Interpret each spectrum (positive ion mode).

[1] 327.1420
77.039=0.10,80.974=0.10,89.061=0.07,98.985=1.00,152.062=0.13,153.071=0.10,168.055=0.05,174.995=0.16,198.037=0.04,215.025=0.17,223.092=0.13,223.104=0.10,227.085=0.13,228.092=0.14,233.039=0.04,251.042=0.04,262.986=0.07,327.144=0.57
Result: Ion C14H24NaO7+, likely [M+Na]+ of C14H24O7; structure open. Another ion of the same compound would help confirm this. Elutes at 4.2 min.
Peak assignments: 327.144 = C14H24NaO7+ (precursor) | 153.071 = C12H9+ | 89.061 = C4H9O2+ | 77.039 = C6H5+

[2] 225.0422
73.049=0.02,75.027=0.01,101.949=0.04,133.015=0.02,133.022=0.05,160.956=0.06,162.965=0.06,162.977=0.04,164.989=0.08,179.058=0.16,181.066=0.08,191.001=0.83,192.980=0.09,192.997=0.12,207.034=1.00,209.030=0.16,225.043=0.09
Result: Reads as siloxane background ion. Elutes at 4.1 min.

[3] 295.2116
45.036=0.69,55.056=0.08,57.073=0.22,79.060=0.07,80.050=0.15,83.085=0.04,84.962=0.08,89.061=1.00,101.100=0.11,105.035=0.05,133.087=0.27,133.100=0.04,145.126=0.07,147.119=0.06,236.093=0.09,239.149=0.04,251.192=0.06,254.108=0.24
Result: The ion is C14H31O6+. This scan alone may not settle the call. Elutes at 3.8 min.

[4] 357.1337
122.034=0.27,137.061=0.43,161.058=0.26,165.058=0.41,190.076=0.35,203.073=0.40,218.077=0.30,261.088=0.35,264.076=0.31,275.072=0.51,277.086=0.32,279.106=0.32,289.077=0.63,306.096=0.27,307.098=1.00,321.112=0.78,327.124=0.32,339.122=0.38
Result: Ion C20H21O6+, likely [M+H]+ of C20H20O6; structure open. Elutes at 3.6 min.

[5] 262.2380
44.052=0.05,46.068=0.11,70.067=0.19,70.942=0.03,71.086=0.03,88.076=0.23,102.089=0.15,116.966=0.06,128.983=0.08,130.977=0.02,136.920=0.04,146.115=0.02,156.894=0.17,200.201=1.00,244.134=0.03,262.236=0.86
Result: Fragments with one fitting formula: 88.076 C4H10NO+. Tentative formulas, best first: C14H32NO3+ (score 0.38, explains 43%). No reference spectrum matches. Elutes at 3.7 min.

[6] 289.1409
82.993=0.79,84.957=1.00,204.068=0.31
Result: The ion is C12H26KO5+. Another ion of the same compound would help confirm this. Elutes at 3.7 min.

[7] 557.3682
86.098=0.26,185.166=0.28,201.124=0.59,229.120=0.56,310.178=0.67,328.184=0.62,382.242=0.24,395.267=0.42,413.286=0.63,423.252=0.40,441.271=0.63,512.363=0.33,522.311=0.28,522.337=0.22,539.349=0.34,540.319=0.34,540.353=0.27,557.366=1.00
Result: Fragments with one fitting formula: 86.098 C5H12N+. Commonly read as 86.098 (leucine or isoleucine immonium), though other structures fit. No confident formula. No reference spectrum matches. Elutes at 4.0 min.

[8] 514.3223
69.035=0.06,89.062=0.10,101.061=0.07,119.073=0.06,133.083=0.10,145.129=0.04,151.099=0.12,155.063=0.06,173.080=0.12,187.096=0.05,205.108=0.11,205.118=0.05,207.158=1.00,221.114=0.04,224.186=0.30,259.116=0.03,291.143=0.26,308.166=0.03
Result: Ion C23H48NO11+, likely [M+NH4]+ of C23H44O11; structure open. Elutes at 3.7 min.
Peak assignments: 207.158 = C10H23O4+ | 205.108 = C9H17O5+ | 187.096 = C9H15O4+ | 173.080 = C8H13O4+ | 101.061 = C5H9O2+ | 69.035 = C4H5O+

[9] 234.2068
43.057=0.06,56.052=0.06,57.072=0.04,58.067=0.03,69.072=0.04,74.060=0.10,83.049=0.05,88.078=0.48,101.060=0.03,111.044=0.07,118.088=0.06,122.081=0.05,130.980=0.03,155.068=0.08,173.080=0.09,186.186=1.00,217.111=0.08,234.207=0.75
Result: Ion C12H28NO3+, likely [M+H]+ of C12H27NO3; structure open. Elutes at 3.9 min.
Structure candidates for C12H27NO3 [M+H]+, most likely first: 48% N,N-bis(2-hydroxyethyl)octan-1-amine oxide, CCCCCCCC[N+]([O-])(CCO)CCO | 52% none of these
Peak assignments: 234.207 = C12H28NO3+ (precursor) | 186.186 = C11H24NO+ loss of CH4O2 | 122.081 = C4H12NO3+ | 118.088 = C5H12NO2+ | 83.049 = C5H7O+ | 74.060 = C3H8NO+

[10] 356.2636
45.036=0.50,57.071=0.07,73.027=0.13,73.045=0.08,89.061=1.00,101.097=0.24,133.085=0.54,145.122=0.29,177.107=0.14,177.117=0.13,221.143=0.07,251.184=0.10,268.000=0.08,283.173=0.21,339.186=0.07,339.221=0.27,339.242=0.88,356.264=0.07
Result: The ion is C16H38NO7+. This scan alone may not settle the call. Elutes at 3.9 min.

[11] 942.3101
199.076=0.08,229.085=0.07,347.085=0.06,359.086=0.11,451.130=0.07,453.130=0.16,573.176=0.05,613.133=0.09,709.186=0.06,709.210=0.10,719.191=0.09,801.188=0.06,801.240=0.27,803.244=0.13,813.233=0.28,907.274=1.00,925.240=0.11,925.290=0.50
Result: Best ion formula, uncertain: C56H48NO13+. This scan alone may not settle the call. Elutes at 3.7 min.
Structure candidates for C56H44O13 [M+NH4]+, most likely first: 24% Kobophenol A, Oc1ccc(C2Oc3cc(O)cc(C4c5c(cc(O)cc5C5C(c6ccc(O)cc6)OC(c6ccc(O)cc6)C5c5cc(O)cc(O)c5)OC4c4ccc(O)cc4)c3C2c2cc(O)cc(O)c2)cc1 | 76% none of these
Peak assignments: 925.290 = C56H45O13+ loss of NH3 | 907.274 = C56H43O12+ loss of H2O + NH3 | 813.233 = C50H37O11+ | 803.244 = C49H39O11+ | 801.240 = C49H37O11+ | 719.191 = C44H31O10+ | 709.210 = C43H33O10+ | 573.176 = C32H29O10+ | 451.130 = C32H19O3+ | 229.085 = C14H13O3+ | 199.076 = C13H11O2+

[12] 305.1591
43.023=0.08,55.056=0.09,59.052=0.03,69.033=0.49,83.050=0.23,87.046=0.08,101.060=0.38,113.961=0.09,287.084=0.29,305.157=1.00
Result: Best ion formula, uncertain: C14H25O7+. Elutes at 4.2 min.
Structure candidates for C14H24O7 [M+H]+, most likely first: 16% CC(C)(O)CC(=O)OC1COCC1OC(=O)CC(C)(C)O | 3% CC1(C)OCC(C2OC3OC(C)(C)OC3C2(O)CCO)O1 | 81% none of these
Peak assignments: 305.157 = C14H25O7+ (precursor) | 101.060 = C5H9O2+ | 83.050 = C5H7O+ | 69.033 = C4H5O+

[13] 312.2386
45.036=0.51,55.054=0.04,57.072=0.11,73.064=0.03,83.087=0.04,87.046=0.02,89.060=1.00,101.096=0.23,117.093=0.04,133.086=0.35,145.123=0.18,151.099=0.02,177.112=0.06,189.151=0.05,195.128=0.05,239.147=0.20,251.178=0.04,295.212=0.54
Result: Likely 2-[2-[2-[2-(2-butoxyethoxy)ethoxy]ethoxy]ethoxy]ethanol, CCCCOCCOCCOCCOCCOCCO (C14H30O6, [M+NH4]+). Class: Organooxygen compounds. Elutes at 3.8 min.
Structure candidates for C14H30O6 [M+NH4]+, most likely first: 72% 2-[2-[2-[2-(2-butoxyethoxy)ethoxy]ethoxy]ethoxy]ethanol, CCCCOCCOCCOCCOCCOCCO | 28% none of these
Peak assignments: 295.212 = C14H31O6+ loss of NH3 | 239.147 = C10H23O6+ loss of C4H11N | 145.123 = C8H17O2+ | 133.086 = C6H13O3+ | 101.096 = C6H13O+ | 89.060 = C4H9O2+

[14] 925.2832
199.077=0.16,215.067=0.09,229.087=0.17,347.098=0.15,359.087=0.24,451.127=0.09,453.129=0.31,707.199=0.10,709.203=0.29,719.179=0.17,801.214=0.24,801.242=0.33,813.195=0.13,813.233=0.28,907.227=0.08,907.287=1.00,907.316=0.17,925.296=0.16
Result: Ion C56H45O13+, likely [M+H]+ of C56H44O13; structure open. This scan alone may not settle the call. Elutes at 3.7 min.
Structure candidates for C56H44O13 [M+H]+, most likely first: 30% Kobophenol A, Oc1ccc(C2Oc3cc(O)cc(C4c5c(cc(O)cc5C5C(c6ccc(O)cc6)OC(c6ccc(O)cc6)C5c5cc(O)cc(O)c5)OC4c4ccc(O)cc4)c3C2c2cc(O)cc(O)c2)cc1 | 6% Nepalensinol E, Oc1ccc(C2Oc3cc(O)c(C4c5cc(C6C(c7ccc(O)cc7)OC(c7ccc(O)cc7)C6c6cc(O)cc(O)c6)c(O)cc5OC4c4ccc(O)cc4)cc3C2c2cc(O)cc(O)c2)cc1 | 4% Oc1ccc(C2Oc3cc(O)cc(C4C(c5ccc(O)cc5)OC(c5ccc(O)cc5)C4c4cc(O)cc5c4C(c4cc(O)cc(O)c4)C(c4ccc(O)cc4)O5)c3C2c2cc(O)cc(O)c2)cc1 | 4% Oc1ccc(C2Oc3cc(O)c(C4C(c5ccc(O)cc5)OC(c5ccc(O)cc5)C4c4cc5c(cc4O)OC(c4ccc(O)cc4)C5c4cc(O)cc(O)c4)cc3C2c2cc(O)cc(O)c2)cc1 | 56% none of these
Peak assignments: 925.296 = C56H45O13+ (precursor) | 813.233 = C50H37O11+ | 813.195 = C49H33O12+ | 801.242 = C53H37O8+ | 719.179 = C40H31O13+ | 709.203 = C43H33O10+ | 451.127 = C21H23O11+ | 347.098 = C14H19O10+ | 229.087 = C14H13O3+ | 199.077 = C13H11O2+

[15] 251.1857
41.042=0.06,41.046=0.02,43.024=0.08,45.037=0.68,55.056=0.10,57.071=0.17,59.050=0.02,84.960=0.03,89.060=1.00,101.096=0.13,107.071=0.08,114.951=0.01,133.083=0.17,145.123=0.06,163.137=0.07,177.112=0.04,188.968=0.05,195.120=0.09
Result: [M+H]+ of C12H26O5; a weak lead is Tetraethyleneglycol monobutyl ether, CCCCOCCOCCOCCOCCO or something close to it. Class: Organooxygen compounds. Elutes at 3.7 min.
Structure candidates for C12H26O5 [M+H]+, most likely first: 36% Tetraethyleneglycol monobutyl ether, CCCCOCCOCCOCCOCCO | 64% none of these
Peak assignments: 145.123 = C8H17O2+ | 107.071 = C4H11O3+ | 101.096 = C6H13O+ | 89.060 = C4H9O2+ | 57.071 = C4H9+ | 55.056 = C4H7+

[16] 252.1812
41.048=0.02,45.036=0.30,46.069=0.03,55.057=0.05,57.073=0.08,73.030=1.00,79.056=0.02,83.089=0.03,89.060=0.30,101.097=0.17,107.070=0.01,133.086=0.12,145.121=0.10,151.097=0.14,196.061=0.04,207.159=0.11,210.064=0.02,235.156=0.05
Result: [M+NH4]+ of C11H22O5; a weak lead is 2-[2-(2-butoxyethoxy)ethoxy]ethyl formate, CCCCOCCOCCOCCOC=O or something close to it. Elutes at 4.1 min.
Structure candidates for C11H22O5 [M+NH4]+, most likely first: 42% 2-[2-(2-butoxyethoxy)ethoxy]ethyl formate, CCCCOCCOCCOCCOC=O | 58% none of these
Peak assignments: 235.156 = C11H23O5+ loss of NH3 | 207.159 = C10H23O4+ loss of CH3NO | 151.097 = C6H15O4+ | 145.121 = C8H17O2+ | 133.086 = C6H13O3+ | 101.097 = C6H13O+ | 89.060 = C4H9O2+ | 73.030 = C3H5O2+

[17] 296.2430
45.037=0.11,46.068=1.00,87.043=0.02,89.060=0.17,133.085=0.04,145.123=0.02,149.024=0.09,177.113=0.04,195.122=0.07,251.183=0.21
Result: Losses from the precursor: C2H7N to 251.183. Fragments with one fitting formula: 89.060 C4H9O2+. Commonly read as 89.060 (polyethylene glycol unit), though other structures fit. No confident formula. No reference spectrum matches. Elutes at 3.8 min.

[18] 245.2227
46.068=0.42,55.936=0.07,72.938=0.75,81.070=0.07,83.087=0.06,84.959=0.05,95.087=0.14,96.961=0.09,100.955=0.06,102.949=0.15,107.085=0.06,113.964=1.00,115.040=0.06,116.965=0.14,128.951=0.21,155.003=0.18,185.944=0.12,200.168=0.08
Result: Fragments with one fitting formula: 83.087 C6H11+, 81.070 C6H9+. No confident formula. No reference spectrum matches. Elutes at 4.0 min.

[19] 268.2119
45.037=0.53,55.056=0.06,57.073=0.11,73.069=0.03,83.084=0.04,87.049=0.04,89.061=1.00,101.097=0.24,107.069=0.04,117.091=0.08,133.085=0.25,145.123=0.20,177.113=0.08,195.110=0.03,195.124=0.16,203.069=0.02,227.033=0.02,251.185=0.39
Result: Likely Tetraethyleneglycol monobutyl ether, CCCCOCCOCCOCCOCCO (C12H26O5, [M+NH4]+). Elutes at 3.8 min.
Structure candidates for C12H26O5 [M+NH4]+, most likely first: 88% Tetraethyleneglycol monobutyl ether, CCCCOCCOCCOCCOCCO | 12% none of these
Peak assignments: 251.185 = C12H27O5+ loss of NH3 | 195.124 = C8H19O5+ loss of C4H11N | 145.123 = C8H17O2+ | 133.085 = C6H13O3+ | 117.091 = C6H13O2+ | 101.097 = C6H13O+ | 89.061 = C4H9O2+ | 55.056 = C4H7+

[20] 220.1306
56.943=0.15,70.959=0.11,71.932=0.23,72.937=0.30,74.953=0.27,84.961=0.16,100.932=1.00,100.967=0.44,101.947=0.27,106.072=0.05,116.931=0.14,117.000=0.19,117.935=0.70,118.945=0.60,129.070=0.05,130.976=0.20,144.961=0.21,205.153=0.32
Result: The ion is C11H19NNaO2+. Another ion of the same compound would help confirm this. Much of the strong signal is not assigned to this ion. Elutes at 3.7 min.

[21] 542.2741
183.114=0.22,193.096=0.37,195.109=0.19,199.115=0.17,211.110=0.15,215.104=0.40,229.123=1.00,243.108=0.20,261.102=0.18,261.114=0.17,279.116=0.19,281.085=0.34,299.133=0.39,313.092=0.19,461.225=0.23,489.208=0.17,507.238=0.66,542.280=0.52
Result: The ion is C30H40NO8+. This scan alone may not settle the call. Elutes at 4.1 min.
Peak assignments: 542.280 = C30H40NO8+ (precursor) | 507.238 = C30H35O7+ loss of H2O + NH3 | 313.092 = C14H17O8+ | 279.116 = C22H15+ | 261.114 = C15H17O4+ | 243.108 = C8H19O8+ | 229.123 = C15H17O2+ | 211.110 = C15H15O+

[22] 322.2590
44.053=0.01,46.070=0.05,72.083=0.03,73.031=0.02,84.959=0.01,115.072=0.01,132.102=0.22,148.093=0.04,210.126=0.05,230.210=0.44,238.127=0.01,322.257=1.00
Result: Tentative formulas, best first: C16H36NO5+ (score 0.38, explains 44%). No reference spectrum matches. Elutes at 3.9 min.

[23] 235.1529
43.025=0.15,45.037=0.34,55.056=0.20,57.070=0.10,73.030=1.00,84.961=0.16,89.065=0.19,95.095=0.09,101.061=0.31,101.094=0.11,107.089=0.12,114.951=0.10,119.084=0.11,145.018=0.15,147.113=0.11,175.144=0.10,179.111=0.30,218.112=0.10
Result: The ion is C11H23O5+. This scan alone may not settle the call. Elutes at 4.1 min.

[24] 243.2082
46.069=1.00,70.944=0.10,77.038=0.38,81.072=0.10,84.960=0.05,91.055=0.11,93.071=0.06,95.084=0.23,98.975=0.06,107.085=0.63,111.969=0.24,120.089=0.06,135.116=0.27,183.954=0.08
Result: Fragments with one fitting formula: 93.071 C7H9+. No confident formula. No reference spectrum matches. Elutes at 3.7 min.

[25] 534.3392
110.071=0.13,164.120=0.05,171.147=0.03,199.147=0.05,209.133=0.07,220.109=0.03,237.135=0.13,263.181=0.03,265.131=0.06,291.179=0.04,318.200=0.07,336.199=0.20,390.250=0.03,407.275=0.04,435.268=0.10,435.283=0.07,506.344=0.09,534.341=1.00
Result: Ion C26H44N7O5+, likely [M+H]+ of C26H43N7O5; structure open. Elutes at 3.9 min.
Structure candidates for C26H43N7O5 [M+H]+, most likely first: 22% CC(C)C1NC(=O)C(Cc2cnc[nH]2)NC(=O)C(C(C)C)NC(=O)C(C(C)C)NC(=O)C(C(C)C)NC1=O (in silico) | 78% none of these
Peak assignments: 534.341 = C26H44N7O5+ (precursor) | 506.344 = C25H44N7O4+ loss of CO | 435.268 = C21H35N6O4+ loss of C5H9NO | 407.275 = C20H35N6O3+ | 336.199 = C11H26N7O5+ | 318.200 = C14H28N3O5+ | 291.179 = C10H23N6O4+ | 265.131 = C12H17N4O3+ | 237.135 = C11H17N4O2+ | 220.109 = C11H14N3O2+ | 209.133 = C16H17+ | 199.147 = C15H19+ | 110.071 = C5H8N3+

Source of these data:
Source given for the study: unidentified soil organisms
Acquired on: TripleTOF 5600
Sample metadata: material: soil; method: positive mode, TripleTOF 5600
Data set: Nitrogen deposition soil samples
